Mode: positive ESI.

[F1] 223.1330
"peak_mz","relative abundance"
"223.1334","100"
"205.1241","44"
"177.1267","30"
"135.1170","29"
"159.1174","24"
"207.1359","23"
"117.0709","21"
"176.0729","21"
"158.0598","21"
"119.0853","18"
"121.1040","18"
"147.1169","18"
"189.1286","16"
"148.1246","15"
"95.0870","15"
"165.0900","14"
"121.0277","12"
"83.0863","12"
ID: Composition C13H19O3+; not identified further. Eluted at 1.4 min.

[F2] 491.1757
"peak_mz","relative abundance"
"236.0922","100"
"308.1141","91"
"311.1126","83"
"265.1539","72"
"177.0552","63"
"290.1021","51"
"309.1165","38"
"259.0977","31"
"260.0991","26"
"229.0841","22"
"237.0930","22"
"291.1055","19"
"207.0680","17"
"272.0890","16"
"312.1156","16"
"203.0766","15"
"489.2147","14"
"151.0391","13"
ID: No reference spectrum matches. Formula: undetermined. Neutral losses: C6H12O6 to 311.1126. Eluted at 1.4 min.

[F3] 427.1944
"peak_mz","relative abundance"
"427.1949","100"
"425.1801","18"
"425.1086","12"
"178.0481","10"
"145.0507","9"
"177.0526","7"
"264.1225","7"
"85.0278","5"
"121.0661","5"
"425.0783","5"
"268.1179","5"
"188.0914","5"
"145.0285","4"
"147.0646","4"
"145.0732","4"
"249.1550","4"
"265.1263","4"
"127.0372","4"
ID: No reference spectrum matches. Formula: undetermined. Small ions: 145.0507 C7H5N4+, 85.0278 C4H5O2+. Eluted at 1.4 min.

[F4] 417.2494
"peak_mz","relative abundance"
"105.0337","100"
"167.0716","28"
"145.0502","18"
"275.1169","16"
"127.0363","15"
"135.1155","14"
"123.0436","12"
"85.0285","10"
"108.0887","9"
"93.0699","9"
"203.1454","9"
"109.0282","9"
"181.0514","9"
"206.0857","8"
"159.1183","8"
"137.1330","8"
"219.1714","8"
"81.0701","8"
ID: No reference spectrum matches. Formula: undetermined. Small ions: 137.1330 C10H17+, 123.0436 C7H7O2+, 109.0282 C6H5O2+, 93.0699 C7H9+, 85.0285 C4H5O2+, 81.0701 C6H9+. Eluted at 3.8 min.

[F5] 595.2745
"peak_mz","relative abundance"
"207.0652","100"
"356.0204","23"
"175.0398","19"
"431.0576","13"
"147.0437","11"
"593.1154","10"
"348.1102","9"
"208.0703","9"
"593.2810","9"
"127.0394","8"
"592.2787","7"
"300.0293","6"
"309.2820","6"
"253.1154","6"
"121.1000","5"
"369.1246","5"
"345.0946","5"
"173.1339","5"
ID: Best ion formula, uncertain: C30H43O12+. Eluted at 3.9 min.
Fragment ions: 127.0394 C6H7O3+ | 147.0437 C9H7O2+ | 175.0398 C10H7O3+ | 207.0652 C11H11O4+

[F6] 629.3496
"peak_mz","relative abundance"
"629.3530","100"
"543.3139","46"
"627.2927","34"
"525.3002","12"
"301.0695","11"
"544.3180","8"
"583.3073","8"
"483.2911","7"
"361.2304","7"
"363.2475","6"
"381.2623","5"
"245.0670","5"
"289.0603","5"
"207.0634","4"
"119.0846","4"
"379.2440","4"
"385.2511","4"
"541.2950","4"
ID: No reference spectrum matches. Formula: undetermined. Neutral losses: C2H6O to 583.3073, C6H10O4 to 483.2911. Eluted at 4.1 min.

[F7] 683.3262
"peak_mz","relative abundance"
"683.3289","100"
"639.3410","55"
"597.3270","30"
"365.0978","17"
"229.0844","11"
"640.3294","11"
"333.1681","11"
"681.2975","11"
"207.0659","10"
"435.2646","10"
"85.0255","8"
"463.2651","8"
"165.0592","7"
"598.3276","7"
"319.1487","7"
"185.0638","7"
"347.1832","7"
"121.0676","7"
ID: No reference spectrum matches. Formula: undetermined. Neutral losses: C3H2O3 to 597.3270. Eluted at 4.8 min.

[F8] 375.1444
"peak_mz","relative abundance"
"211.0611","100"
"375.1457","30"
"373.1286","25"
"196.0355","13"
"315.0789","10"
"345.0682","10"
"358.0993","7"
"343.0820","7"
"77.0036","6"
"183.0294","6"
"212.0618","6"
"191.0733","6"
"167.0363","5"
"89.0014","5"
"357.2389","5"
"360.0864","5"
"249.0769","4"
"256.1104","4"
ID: Best ion formula, uncertain: C20H23O7+. This scan alone may not settle the call. Eluted at 6.5 min.

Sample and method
Sample origin: Citrus sinensis
Acquired on: maXis 4G
Preparation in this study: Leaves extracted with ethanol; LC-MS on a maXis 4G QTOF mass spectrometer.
Material: leaf
Extract: ethanol
Method: maXis 4G LC-MS
Dataset: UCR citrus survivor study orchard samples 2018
